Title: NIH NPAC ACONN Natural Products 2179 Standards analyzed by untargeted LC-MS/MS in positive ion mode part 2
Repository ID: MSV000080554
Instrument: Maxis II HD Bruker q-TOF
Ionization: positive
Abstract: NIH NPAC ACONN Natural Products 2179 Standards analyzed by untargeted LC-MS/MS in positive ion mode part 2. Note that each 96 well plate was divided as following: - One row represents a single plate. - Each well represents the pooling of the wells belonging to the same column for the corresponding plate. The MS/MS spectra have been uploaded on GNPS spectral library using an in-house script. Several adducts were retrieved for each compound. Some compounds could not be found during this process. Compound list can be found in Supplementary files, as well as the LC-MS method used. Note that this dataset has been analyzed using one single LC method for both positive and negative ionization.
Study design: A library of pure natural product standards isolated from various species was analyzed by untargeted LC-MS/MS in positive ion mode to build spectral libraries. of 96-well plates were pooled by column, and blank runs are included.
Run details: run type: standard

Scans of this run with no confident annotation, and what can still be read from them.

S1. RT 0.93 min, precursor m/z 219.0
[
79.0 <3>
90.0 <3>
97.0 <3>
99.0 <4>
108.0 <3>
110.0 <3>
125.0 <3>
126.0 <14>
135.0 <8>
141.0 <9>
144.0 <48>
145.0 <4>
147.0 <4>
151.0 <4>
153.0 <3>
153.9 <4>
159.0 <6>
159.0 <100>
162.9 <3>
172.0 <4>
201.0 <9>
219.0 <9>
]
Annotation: Likely inorganic or metal-containing ion. This scan alone may not settle the call. Confidence 0.71.

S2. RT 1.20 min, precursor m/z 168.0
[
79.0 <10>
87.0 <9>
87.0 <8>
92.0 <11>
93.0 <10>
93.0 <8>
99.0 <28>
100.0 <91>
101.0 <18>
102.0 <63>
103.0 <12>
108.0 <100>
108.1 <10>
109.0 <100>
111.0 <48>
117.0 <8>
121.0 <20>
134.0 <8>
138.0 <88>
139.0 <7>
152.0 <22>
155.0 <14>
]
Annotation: Probably not a sample metabolite as such: magnesium adduct ion, MgC5H8N2OS+. Confidence 0.67.

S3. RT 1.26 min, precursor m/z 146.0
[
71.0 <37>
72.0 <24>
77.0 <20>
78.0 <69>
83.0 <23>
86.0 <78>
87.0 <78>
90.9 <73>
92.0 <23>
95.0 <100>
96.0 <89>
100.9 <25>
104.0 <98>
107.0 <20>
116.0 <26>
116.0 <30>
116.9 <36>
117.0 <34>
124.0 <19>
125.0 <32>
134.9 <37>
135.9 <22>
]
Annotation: Likely inorganic or metal-containing ion. This scan alone may not settle the call. Confidence 0.76.

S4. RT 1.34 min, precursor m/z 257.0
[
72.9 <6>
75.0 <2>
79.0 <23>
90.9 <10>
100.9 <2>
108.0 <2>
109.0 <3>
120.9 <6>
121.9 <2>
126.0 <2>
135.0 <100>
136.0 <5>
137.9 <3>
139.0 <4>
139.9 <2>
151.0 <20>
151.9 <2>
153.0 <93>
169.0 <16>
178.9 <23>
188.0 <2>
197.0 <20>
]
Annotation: Likely inorganic or metal-containing ion. Confidence 0.80.

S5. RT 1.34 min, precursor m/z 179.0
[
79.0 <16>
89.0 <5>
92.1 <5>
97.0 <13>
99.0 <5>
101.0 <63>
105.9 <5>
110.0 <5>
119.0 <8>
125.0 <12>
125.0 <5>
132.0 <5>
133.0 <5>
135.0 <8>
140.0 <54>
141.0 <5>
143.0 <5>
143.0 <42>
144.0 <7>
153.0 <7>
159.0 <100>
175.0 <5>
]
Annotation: Best ion formula, uncertain: C4H12NaO2S2+. This scan alone may not settle the call.

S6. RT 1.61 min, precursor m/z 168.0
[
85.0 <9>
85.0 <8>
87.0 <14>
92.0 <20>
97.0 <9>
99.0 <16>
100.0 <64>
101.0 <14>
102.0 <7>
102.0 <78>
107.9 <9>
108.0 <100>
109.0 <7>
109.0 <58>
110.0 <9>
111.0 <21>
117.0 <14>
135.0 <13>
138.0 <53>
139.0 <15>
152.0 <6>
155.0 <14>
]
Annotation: Probably not a sample metabolite as such: magnesium adduct ion, MgC5H8N2OS+. Confidence 0.67.

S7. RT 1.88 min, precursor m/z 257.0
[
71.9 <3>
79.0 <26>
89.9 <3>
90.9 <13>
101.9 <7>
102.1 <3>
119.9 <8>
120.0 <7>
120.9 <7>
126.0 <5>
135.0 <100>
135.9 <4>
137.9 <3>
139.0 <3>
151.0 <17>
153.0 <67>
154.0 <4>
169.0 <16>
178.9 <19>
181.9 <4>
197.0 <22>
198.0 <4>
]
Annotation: Likely inorganic or metal-containing ion. Confidence 0.80.

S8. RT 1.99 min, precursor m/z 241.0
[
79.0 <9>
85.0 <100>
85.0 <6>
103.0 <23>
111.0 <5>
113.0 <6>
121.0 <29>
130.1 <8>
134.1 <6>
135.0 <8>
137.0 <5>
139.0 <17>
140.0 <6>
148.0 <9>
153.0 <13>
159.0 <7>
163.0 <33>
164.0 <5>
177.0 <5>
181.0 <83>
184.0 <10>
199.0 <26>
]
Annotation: Likely inorganic or metal-containing ion. This scan alone may not settle the call. Confidence 0.51.

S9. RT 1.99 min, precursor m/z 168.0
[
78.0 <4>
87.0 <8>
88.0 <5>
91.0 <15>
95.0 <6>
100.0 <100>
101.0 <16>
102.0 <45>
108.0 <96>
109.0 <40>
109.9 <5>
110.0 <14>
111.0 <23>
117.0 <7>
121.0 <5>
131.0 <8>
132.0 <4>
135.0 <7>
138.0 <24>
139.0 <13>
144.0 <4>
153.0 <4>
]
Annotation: Probably not a sample metabolite as such: magnesium adduct ion, MgC5H8N2OS+. Confidence 0.67.

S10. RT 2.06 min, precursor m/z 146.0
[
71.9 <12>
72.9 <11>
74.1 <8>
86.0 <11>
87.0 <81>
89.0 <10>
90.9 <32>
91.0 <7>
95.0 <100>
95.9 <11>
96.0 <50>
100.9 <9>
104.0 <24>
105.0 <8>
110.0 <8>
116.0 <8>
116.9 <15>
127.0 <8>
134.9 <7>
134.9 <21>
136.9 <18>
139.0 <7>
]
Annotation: Likely inorganic or metal-containing ion. This scan alone may not settle the call. Confidence 0.77.

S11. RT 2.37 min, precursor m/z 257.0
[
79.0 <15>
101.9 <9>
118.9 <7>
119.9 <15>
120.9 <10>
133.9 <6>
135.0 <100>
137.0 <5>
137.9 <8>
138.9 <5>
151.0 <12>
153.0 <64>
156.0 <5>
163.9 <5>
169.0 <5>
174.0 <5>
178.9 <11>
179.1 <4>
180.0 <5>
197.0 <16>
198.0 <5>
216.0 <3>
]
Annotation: Likely inorganic or metal-containing ion. This scan alone may not settle the call. Confidence 0.78.

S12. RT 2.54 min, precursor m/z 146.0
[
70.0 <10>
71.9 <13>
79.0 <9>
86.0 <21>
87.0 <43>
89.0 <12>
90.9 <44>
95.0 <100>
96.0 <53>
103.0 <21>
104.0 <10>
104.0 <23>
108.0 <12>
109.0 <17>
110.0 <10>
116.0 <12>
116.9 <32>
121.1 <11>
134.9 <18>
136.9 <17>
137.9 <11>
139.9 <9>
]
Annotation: Likely inorganic or metal-containing ion. This scan alone may not settle the call. Confidence 0.73.

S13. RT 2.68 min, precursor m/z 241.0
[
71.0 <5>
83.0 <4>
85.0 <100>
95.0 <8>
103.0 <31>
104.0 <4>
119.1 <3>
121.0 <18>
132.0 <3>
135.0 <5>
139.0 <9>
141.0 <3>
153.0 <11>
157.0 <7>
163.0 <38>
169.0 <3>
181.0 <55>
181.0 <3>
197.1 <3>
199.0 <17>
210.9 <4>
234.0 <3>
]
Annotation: Likely inorganic or metal-containing ion. Confidence 0.80.

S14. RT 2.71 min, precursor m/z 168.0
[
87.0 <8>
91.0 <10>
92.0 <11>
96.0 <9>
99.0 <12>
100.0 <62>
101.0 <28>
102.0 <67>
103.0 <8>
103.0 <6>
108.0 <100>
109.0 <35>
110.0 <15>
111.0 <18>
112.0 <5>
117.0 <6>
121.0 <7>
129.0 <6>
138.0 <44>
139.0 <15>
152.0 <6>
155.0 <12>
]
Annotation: Probably not a sample metabolite as such: magnesium adduct ion, MgC5H8N2OS+. Confidence 0.67.

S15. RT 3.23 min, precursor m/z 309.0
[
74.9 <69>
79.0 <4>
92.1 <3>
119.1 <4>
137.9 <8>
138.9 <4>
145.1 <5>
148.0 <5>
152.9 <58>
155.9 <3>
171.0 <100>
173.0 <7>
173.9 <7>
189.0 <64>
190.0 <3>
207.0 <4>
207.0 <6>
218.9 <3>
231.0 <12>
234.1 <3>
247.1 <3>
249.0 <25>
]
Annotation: Likely inorganic or metal-containing ion. Confidence 0.80.

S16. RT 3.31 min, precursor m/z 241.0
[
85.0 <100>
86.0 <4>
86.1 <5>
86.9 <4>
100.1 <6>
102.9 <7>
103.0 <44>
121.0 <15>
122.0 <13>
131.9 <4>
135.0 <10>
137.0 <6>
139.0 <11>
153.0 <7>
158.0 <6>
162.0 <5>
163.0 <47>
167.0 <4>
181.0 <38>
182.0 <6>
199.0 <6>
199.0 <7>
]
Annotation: Likely inorganic or metal-containing ion. Confidence 0.80.

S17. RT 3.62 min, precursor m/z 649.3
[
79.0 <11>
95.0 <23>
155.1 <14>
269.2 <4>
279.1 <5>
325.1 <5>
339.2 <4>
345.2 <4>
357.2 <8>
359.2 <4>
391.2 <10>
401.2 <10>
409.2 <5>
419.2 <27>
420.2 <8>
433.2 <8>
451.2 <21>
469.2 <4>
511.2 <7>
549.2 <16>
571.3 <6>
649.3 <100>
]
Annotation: Tentatively CC=C(C)C(=O)OC1C2(O)CC3=C4CC(=O)OC(c5ccoc5)C4(C)CCC3C(C)(C2=O)C(C(OC(C)=O)C(=O)OC)C1(C)C or a related isomer (C34H42O11, [M+Na]+). This ion alone may not settle the call. Confidence 0.68.

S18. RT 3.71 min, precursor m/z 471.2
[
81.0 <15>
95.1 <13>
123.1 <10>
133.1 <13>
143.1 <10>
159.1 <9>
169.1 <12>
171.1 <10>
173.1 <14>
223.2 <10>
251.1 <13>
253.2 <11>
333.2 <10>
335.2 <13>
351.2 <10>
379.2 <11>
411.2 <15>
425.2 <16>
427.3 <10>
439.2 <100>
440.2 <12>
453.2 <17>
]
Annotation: Tentatively Methyl angolensate, C=C1C2CCC3(C)C(c4ccoc4)OC(=O)CC13OC1CC(=O)C(C)(C)C(CC(=O)OC)C12C (C27H34O7, [M+H]+). Confidence 0.54.
Chance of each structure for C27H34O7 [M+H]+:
  Methyl angolensate, C=C1C2CCC3(C)C(c4ccoc4)OC(=O)CC13OC1CC(=O)C(C)(C)C(CC(=O)OC)C12C: 0.54
  C=C1C2CCC3(C)C(c4ccoc4)OC(=O)CC13OC1CC2(C)C(CC(=O)OC)C(C)(C)C1=O: 0.12
  C=C1C2(C)CCC3(C)C(c4ccoc4)OC(=O)CC13OC1CC(=O)C(C)(C)C(CC(=O)OC)C12: 0.05
  not listed: 0.29

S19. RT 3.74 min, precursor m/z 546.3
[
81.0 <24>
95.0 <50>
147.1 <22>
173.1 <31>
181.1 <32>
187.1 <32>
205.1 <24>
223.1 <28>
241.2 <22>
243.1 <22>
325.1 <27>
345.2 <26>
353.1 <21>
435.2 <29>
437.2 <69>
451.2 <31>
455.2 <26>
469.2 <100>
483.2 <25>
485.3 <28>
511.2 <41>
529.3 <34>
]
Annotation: Best ion formula, uncertain: C29H40NO9+. Confidence 0.55.

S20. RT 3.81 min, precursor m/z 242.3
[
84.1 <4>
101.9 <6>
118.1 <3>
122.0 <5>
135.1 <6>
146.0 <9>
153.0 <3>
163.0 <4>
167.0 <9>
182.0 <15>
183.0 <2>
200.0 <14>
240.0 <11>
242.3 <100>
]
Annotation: Best ion formula, uncertain: C16H36N+. This scan alone may not settle the call.

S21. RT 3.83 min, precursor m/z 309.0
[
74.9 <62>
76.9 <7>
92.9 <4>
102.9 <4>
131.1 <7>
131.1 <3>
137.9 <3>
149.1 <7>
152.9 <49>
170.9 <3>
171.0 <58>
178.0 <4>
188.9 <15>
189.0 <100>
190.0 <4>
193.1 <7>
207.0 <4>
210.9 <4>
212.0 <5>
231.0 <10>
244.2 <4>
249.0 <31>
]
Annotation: Likely inorganic or metal-containing ion. Confidence 0.80.

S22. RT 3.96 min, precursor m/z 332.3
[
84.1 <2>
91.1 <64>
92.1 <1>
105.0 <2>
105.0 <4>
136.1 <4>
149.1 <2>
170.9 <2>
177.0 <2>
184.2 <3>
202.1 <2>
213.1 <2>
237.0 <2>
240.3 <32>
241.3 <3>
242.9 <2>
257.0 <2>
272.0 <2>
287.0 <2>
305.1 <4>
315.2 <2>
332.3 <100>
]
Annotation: Tentatively Benzyl-dimethyl-tetradecylammonium, CCCCCCCCCCCCCC[N+](C)(C)Cc1ccccc1 or a related isomer (C23H42N, [M]+). This scan alone may not settle the call. Confidence 0.50.
Chance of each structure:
  Benzyl-dimethyl-tetradecylammonium, CCCCCCCCCCCCCC[N+](C)(C)Cc1ccccc1 as [M]+: 0.50
  Piptamine(antibiotic), CCCCCCCCCCCCCCCN(C)Cc1ccccc1 as [M+H]+: 0.06
  N-benzylhexadecan-1-amine, CCCCCCCCCCCCCCCCNCc1ccccc1 as [M+H]+: 0.05
  not listed: 0.39
